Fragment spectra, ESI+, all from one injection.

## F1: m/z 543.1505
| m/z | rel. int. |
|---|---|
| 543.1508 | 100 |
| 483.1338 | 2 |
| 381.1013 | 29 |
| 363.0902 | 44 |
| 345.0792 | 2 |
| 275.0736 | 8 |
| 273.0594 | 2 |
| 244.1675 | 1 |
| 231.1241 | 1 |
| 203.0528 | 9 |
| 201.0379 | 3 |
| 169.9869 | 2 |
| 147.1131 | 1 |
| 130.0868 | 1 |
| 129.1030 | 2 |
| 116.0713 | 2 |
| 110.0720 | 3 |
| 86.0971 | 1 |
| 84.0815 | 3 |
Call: By mass alone: 116.0713 C5H10NO2+, 84.0815 C5H10N+. Formula: undetermined. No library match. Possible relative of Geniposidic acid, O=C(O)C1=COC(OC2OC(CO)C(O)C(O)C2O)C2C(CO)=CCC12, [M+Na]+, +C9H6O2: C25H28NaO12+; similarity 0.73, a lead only. Elutes at 22 s.

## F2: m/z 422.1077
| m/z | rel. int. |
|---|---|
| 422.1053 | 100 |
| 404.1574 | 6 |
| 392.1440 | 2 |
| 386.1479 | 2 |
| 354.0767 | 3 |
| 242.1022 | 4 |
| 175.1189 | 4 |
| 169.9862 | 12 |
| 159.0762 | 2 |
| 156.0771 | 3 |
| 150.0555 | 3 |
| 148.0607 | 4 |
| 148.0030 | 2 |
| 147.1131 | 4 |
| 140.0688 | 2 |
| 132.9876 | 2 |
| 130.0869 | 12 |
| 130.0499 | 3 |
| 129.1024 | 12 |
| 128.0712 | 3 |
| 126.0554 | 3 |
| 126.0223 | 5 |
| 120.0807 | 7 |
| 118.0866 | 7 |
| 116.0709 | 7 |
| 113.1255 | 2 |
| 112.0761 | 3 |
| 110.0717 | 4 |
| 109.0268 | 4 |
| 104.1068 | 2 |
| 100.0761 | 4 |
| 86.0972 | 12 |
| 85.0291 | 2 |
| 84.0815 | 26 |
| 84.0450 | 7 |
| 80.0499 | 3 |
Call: By mass alone: 159.0762 C6H11N2O3+, 156.0771 C6H10N3O2+, 147.1131 C6H15N2O2+, 130.0869 C6H12NO2+, 130.0499 C5H8NO3+, 128.0712 C6H10NO2+, 126.0554 C6H8NO2+, 120.0807 C8H10N+, 118.0866 C5H12NO2+, 116.0709 C5H10NO2+, 112.0761 C6H10NO+, 110.0717 C5H8N3+, 104.1068 C5H14NO+, 100.0761 C5H10NO+, 86.0972 C5H12N+, 85.0291 C4H5O2+, 84.0815 C5H10N+, 84.0450 C4H6NO+, 80.0499 C5H6N+. Candidate ion formulas, none certain: C13H21N5O9P+ 0.28. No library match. Elutes at 22 s.

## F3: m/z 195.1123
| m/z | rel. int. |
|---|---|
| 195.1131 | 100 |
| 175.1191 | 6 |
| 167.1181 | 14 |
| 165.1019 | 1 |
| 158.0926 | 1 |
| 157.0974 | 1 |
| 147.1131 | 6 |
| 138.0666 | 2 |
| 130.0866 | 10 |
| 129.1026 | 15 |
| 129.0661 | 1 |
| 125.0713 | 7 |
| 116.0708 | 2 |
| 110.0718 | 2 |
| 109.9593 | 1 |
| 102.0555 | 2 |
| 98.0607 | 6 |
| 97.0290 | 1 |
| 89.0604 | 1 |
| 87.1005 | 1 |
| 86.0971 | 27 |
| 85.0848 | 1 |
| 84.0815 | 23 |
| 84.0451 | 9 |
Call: Tentative composition C10H15N2O2+. This scan alone may not settle the call. Confidence 0.85. Elutes at 24 s.
Peak assignments: 195.1131 C10H15N2O2+ precursor; 167.1181 C9H15N2O+ (CO lost); 130.0866 C6H12NO2+ (C4H3N lost); 129.1026 C6H13N2O+ (C4H2O lost); 129.0661 C5H9N2O2+ (C5H6 lost); 125.0713 C6H9N2O+ (C4H6O lost); 116.0708 C5H10NO2+ (C5H5N lost); 102.0555 C4H8NO2+ (C6H7N lost); 98.0607 C5H8NO+ (C5H7NO lost); 86.0971 C5H12N+; 84.0815 C5H10N+; 84.0451 C4H6NO+

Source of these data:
Sample origin: Mus musculus
MS platform: Q Exactive
Sample metadata: method: C18 reverse phase, positive ESI, Q Exactive; material: feces; health: healthy; extract: methanol-water (4:1)
Data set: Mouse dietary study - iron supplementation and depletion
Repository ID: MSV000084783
